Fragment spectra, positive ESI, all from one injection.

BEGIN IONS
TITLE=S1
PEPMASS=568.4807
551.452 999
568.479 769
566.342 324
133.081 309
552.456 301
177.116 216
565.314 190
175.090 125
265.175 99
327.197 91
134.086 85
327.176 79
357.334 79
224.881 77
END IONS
The ion is C30H66NO8+. This scan alone may not settle the call. Retention time: 10.6 min.

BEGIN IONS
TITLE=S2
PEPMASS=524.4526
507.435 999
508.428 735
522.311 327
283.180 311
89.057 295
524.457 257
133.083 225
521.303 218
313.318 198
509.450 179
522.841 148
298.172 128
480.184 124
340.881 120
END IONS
The ion is C28H62NO7+. This scan alone may not settle the call. Some main peaks are unassigned, so the spectrum may be mixed. Retention time: 10.7 min.

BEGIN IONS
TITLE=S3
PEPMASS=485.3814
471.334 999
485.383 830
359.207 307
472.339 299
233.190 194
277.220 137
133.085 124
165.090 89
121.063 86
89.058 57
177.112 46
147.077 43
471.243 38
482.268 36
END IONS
The ion is C26H54NaO6+. This ion alone may not settle the call. Some main peaks are unassigned, so the spectrum may be mixed. Retention time: 10.7 min.

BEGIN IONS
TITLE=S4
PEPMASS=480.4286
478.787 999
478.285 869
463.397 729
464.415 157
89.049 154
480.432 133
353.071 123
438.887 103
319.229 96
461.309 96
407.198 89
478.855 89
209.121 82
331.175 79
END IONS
The ion is C26H58NO6+. This scan alone may not settle the call. Some main peaks are unassigned, so the spectrum may be mixed. Retention time: 10.7 min.

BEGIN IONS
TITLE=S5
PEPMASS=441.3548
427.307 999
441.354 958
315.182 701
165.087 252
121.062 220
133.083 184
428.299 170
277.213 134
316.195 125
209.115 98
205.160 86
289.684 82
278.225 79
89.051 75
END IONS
The ion is C24H50NaO5+. This ion alone may not settle the call. Some main peaks are unassigned, so the spectrum may be mixed. Retention time: 10.8 min.

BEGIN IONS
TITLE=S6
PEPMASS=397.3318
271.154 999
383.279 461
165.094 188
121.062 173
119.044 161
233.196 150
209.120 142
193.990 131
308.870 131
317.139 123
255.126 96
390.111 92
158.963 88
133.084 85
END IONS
Best ion formula, uncertain: C22H46NaO4+. This ion alone may not settle the call. Some main peaks are unassigned, so the spectrum may be mixed. Retention time: 10.8 min.

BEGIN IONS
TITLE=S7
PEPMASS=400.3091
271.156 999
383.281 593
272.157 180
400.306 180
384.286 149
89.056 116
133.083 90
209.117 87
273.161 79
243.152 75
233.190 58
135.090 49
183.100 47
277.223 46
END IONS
The ion is C22H42NO5+. This scan alone may not settle the call. Retention time: 10.8 min.

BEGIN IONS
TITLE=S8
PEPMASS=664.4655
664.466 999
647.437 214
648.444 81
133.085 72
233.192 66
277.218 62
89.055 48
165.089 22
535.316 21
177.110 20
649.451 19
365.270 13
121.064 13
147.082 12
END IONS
Tentatively Oxtoxynol-10, CC(C)(C)CC(C)(C)c1ccc(OCCOCCOCCOCCOCCOCCOCCOCCOCCOCCO)cc1 (C34H62O11, [M+NH4]+). Retention time: 10.8 min.
Annotated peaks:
- m/z 121.064 C8H9O+
- m/z 133.085 C6H13O3+
- m/z 277.218 C18H29O2+
- m/z 647.437 C34H63O11+
- m/z 664.466 C34H66NO11+ precursor
Candidates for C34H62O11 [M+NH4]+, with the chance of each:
- Oxtoxynol-10, CC(C)(C)CC(C)(C)c1ccc(OCCOCCOCCOCCOCCOCCOCCOCCOCCOCCO)cc1: 0.59
- CCCCCCCCc1ccc(OCCOCCOCCOCCOCCOCCOCCOCCOCCOCCO)cc1: 0.10
- CCCCCC(C)(C)c1ccc(OCCOCCOCCOCCOCCOCCOCCOCCOCCOCCO)cc1: 0.04
- none of these: 0.27

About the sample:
Source: Citrus sinensis
Mass spectrometer: maXis 4G
Material: leaf
Extract: ethanol (100%)
Project: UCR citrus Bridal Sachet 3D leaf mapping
Tags: citrus, orange, HLB, greening, leaf
